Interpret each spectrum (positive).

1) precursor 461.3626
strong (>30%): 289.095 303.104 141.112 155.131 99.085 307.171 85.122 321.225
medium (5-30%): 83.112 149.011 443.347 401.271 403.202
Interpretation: Best ion formula, uncertain: C29H49O4+. Another ion of the same compound would help confirm this. Some main peaks are unassigned, so the spectrum may be mixed. Retention time: 29.5 min.

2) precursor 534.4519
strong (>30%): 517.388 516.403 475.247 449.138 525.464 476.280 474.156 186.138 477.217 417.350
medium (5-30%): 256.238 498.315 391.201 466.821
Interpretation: Best ion formula, uncertain: C33H60NO4+. This scan alone may not settle the call. Some main peaks are unassigned, so the spectrum may be mixed. Retention time: 29.5 min.

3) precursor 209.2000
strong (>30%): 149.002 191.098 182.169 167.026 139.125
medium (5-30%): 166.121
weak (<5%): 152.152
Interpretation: Best ion formula, uncertain: C13H25N2+. This scan alone may not settle the call. Some main peaks are unassigned, so the spectrum may be mixed. Retention time: 29.5 min.

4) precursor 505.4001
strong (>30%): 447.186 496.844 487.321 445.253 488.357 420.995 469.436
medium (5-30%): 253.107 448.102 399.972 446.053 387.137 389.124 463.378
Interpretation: Best ion formula, uncertain: C30H53N2O4+. This scan alone may not settle the call. Some main peaks are unassigned, so the spectrum may be mixed. Retention time: 29.8 min.

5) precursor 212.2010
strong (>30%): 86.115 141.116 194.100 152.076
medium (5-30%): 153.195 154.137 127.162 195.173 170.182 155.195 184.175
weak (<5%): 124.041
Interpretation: Best ion formula, uncertain: C13H26NO+. This scan alone may not settle the call. Some main peaks are unassigned, so the spectrum may be mixed. Retention time: 29.8 min.

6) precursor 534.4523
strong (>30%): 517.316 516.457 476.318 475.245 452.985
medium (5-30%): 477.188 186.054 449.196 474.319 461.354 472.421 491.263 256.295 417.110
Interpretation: Best ion formula, uncertain: C33H60NO4+. This scan alone may not settle the call. Some main peaks are unassigned, so the spectrum may be mixed. Retention time: 30.0 min.

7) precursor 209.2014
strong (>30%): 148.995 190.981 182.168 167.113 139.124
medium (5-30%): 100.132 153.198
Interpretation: The ion is C13H25N2+. This scan alone may not settle the call. Some main peaks are unassigned, so the spectrum may be mixed. Retention time: 30.1 min.

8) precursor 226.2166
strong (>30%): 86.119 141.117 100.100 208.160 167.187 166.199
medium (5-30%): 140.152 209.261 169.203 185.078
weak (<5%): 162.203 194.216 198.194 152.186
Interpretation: Best ion formula, uncertain: C14H28NO+. This scan alone may not settle the call. Some main peaks are unassigned, so the spectrum may be mixed. Retention time: 30.2 min.

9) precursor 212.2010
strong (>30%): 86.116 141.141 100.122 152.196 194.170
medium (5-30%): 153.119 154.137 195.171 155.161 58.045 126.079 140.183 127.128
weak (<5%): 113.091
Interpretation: Best ion formula, uncertain: C13H26NO+. Some main peaks are unassigned, so the spectrum may be mixed. Retention time: 30.4 min.

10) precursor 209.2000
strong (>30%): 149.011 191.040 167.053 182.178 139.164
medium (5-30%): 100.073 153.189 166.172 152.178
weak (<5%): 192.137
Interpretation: Reads as siloxane background ion. This scan alone may not settle the call. Retention time: 30.4 min.

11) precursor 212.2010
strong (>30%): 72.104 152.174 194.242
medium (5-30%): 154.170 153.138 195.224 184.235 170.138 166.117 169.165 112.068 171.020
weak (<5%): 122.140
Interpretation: Best ion formula, uncertain: C13H26NO+. Some main peaks are unassigned, so the spectrum may be mixed. Retention time: 30.9 min.

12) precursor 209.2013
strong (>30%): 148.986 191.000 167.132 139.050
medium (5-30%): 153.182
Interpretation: Reads as siloxane background ion. This scan alone may not settle the call. Retention time: 30.9 min.

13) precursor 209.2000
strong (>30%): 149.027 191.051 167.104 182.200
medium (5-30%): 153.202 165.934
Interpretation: Reads as siloxane background ion. This scan alone may not settle the call. Retention time: 31.3 min.

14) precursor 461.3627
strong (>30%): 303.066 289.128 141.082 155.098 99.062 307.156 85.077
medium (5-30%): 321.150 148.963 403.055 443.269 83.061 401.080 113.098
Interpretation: Best ion formula, uncertain: C29H49O4+. Another ion of the same compound would help confirm this. Some main peaks are unassigned, so the spectrum may be mixed. Retention time: 31.6 min.

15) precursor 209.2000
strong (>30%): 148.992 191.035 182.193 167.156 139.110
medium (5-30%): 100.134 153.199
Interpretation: Best ion formula, uncertain: C13H25N2+. This scan alone may not settle the call. Some main peaks are unassigned, so the spectrum may be mixed. Retention time: 31.6 min.

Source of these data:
Mass spectrometer: LTQ Velos ETD
Run type: blank
Method: LC-MS/MS lipidomics, positive mode
Study: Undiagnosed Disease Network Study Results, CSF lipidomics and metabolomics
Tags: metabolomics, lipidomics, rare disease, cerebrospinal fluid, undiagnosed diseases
